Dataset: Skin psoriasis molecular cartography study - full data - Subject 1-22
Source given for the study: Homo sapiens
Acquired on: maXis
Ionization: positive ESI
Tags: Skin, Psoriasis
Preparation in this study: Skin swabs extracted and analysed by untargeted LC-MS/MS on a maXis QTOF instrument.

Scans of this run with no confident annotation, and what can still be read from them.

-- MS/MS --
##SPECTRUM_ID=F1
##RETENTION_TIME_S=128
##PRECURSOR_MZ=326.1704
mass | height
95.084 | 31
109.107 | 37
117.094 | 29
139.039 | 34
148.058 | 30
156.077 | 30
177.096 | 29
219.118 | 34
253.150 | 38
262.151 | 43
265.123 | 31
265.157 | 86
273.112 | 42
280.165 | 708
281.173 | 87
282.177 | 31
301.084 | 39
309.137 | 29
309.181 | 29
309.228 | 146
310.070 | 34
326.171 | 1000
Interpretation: Likely formula C15H23N3O5 ([M+H]+, ion C15H24N3O5+). Likely class: Carboxylic acids and derivatives. This scan alone may not settle the call. Confidence 0.76.
Assigned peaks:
  m/z 139.039 C7H7O3+
  m/z 156.077 C6H10N3O2+
  m/z 280.165 C14H22N3O3+ (CH2O2 lost)
  m/z 281.173 C14H23N3O3+•
  m/z 326.171 C15H24N3O5+ (precursor)
Ranked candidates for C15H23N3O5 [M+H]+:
  O=C(O)CCCCCCCC(=O)NC(Cc1cnc[nH]1)C(=O)O (in silico) 0.14
  none of these 0.86

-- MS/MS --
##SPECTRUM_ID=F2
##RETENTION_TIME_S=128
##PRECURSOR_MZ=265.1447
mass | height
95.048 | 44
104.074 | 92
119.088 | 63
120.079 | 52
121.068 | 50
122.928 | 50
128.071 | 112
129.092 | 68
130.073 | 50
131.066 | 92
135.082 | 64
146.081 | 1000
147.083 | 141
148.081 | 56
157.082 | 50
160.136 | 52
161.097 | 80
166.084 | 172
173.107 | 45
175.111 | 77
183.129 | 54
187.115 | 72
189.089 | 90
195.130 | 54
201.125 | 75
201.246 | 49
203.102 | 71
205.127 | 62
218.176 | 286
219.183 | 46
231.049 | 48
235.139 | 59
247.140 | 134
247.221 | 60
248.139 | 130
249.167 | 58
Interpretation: Small ions: 129.092 C7H13O2+.

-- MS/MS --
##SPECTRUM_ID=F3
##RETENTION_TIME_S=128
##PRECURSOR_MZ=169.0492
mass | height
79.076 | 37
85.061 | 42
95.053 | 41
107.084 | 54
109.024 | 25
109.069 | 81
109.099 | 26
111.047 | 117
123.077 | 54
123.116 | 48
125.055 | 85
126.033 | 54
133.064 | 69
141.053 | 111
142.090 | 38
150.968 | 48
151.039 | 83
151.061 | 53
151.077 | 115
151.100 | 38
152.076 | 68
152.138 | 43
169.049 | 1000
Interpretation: Likely formula C8H8O4 ([M+H]+, ion C8H9O4+).

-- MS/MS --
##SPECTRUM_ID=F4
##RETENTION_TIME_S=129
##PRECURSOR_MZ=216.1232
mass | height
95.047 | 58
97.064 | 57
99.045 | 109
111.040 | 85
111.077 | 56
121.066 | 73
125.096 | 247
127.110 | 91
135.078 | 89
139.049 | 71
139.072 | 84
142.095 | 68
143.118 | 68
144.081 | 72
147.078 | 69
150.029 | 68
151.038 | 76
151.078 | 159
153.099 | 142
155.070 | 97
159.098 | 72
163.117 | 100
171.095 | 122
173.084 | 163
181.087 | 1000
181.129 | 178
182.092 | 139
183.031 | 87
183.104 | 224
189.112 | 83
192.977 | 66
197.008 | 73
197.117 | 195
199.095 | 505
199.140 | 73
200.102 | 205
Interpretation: The ion is C10H18NO4+.

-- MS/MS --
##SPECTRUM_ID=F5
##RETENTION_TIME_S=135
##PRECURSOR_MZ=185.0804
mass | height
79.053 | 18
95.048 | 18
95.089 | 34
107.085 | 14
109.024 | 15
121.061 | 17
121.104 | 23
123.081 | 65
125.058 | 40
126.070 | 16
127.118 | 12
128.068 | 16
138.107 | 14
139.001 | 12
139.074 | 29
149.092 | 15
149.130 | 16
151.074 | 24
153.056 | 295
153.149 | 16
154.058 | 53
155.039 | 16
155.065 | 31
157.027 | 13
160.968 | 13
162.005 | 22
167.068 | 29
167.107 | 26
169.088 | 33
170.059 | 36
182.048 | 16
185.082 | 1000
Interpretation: The ion is C9H13O4+. This scan alone may not settle the call.

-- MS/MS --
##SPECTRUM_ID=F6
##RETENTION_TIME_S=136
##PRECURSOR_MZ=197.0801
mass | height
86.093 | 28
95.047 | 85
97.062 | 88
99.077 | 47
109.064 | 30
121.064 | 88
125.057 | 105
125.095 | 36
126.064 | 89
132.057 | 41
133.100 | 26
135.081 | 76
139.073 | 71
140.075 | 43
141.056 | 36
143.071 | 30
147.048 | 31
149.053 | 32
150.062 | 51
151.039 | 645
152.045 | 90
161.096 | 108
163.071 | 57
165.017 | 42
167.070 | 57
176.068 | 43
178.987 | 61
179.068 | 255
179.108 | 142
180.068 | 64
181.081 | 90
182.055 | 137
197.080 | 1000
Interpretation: Likely formula C10H12O4 ([M+H]+, ion C10H13O4+).

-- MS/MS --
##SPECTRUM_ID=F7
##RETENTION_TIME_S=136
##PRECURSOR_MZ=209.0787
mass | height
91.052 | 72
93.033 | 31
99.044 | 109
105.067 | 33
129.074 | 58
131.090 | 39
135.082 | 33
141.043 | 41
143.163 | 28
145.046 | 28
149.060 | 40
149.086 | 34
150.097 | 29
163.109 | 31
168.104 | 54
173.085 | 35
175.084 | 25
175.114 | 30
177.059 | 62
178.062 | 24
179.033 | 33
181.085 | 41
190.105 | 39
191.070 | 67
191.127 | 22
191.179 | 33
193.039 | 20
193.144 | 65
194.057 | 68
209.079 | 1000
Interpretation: Tentative composition C9H14NaO4+. This scan alone may not settle the call.

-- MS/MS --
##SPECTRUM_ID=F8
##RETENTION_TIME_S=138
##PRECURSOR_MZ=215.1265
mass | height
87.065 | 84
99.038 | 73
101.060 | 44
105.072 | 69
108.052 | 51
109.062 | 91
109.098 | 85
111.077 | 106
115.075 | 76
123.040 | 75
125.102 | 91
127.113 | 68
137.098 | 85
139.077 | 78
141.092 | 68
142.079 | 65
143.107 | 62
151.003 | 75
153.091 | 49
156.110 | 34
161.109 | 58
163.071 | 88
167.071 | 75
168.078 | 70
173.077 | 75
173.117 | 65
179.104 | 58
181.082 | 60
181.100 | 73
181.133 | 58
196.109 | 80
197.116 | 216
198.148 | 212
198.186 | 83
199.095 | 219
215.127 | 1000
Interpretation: Tentative composition C9H20NaO4+. Another ion of the same compound would help confirm this.

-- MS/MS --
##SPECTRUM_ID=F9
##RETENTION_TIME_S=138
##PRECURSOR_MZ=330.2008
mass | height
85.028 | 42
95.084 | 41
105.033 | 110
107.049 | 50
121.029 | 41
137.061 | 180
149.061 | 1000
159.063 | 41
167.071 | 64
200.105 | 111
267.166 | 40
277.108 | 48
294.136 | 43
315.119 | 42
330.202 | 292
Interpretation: Tentative composition C18H29NNaO3+. This scan alone may not settle the call. Confidence 0.76.
Assigned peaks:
  m/z 85.028 C4H5O2+
  m/z 105.033 C7H5O+
  m/z 107.049 C7H7O+
  m/z 121.029 C7H5O2+
  m/z 137.061 C8H9O2+
  m/z 149.061 C9H9O2+
  m/z 167.071 C9H11O3+
  m/z 200.105 C11H15NNaO+
  m/z 330.202 C18H29NNaO3+ (precursor)

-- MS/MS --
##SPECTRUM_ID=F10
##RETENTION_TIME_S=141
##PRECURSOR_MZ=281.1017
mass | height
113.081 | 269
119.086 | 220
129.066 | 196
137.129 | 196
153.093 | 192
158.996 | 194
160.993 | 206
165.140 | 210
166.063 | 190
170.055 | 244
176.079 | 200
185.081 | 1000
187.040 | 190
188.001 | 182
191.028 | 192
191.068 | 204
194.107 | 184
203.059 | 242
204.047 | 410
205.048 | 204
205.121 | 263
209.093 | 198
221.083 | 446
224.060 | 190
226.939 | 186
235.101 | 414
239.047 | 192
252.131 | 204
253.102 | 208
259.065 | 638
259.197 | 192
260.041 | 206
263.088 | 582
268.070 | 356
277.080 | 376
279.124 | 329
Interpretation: Tentative composition C14H17O6+.

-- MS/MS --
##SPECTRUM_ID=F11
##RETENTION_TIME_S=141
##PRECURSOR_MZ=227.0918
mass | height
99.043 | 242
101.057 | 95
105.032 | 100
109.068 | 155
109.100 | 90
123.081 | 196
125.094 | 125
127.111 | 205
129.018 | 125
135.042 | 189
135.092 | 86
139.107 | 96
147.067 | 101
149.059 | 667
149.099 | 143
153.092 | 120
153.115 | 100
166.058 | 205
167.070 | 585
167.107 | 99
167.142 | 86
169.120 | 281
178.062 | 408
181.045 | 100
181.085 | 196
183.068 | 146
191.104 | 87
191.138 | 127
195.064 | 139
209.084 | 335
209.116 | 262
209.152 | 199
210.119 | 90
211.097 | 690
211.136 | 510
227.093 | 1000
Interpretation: The ion is C11H15O5+.

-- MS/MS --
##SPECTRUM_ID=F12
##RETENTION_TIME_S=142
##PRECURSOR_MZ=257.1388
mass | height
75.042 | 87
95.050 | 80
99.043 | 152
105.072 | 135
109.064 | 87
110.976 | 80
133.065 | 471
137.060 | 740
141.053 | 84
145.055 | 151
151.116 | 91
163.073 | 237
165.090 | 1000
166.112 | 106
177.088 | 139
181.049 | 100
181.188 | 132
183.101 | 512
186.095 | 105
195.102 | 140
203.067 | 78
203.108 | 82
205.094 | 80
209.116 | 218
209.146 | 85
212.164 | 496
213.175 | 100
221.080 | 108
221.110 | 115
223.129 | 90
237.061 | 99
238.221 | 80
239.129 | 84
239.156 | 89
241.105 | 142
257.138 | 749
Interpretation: Tentative composition C13H21O5+. Confidence 0.86.
Assigned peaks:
  m/z 95.050 C6H7O+
  m/z 109.064 C7H9O+
  m/z 133.065 C9H9O+
  m/z 137.060 C8H9O2+
  m/z 165.090 C10H13O2+ (C3H8O3 lost)
  m/z 183.101 C10H15O3+ (C3H6O2 lost)
  m/z 195.102 C11H15O3+ (C2H6O2 lost)
  m/z 203.108 C13H15O2+ (3 H2O lost)
  m/z 209.116 C12H17O3+ (CH4O2 lost)
  m/z 239.129 C13H19O4+ (H2O lost)
  m/z 257.138 C13H21O5+ (precursor)

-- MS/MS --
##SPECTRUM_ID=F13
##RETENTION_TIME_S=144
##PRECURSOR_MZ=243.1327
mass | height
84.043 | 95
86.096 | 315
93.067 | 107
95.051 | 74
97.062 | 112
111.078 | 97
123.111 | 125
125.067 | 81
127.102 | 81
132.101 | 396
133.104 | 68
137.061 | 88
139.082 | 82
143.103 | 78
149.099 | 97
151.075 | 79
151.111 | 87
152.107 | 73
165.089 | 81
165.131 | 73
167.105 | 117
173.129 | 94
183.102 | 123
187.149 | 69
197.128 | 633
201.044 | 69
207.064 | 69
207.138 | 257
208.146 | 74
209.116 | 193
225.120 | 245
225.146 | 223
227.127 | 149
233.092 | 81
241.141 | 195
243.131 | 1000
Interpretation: Neutral losses: CH2O2 to 197.128. Candidate ion formulas, none certain: C11H19N2O4+ 0.62. The first would be C11H18N2O4 as [M+H]+. Under C11H19N2O4+: fragments: 197.128 C10H17N2O2+, 183.102 C10H15O3+, 173.129 C8H17N2O2+, 152.107 C9H14NO+, 151.111 C10H15O+, 151.075 C9H11O2+, 132.101 C6H14NO2+, 86.096 C5H12N+.

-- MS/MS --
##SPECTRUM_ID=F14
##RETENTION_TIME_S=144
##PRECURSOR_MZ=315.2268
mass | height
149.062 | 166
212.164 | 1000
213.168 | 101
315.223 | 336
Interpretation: Tentative composition C16H31N2O4+. This spectrum alone may not be enough to confirm it. Confidence 0.60.
Assigned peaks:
  m/z 212.164 C12H22NO2+

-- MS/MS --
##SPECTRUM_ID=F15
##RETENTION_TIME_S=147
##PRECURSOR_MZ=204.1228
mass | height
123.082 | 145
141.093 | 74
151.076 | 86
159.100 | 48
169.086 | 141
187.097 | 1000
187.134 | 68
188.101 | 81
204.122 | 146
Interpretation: Likely formula C9H14O4 ([M+NH4]+, ion C9H18NO4+). This scan alone may not settle the call. Confidence 0.86.
Assigned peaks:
  m/z 151.076 C9H11O2+ (2 H2O + NH3 lost)
  m/z 169.086 C9H13O3+ (H2O + NH3 lost)
  m/z 187.097 C9H15O4+ (NH3 lost)
  m/z 204.122 C9H18NO4+ (precursor)
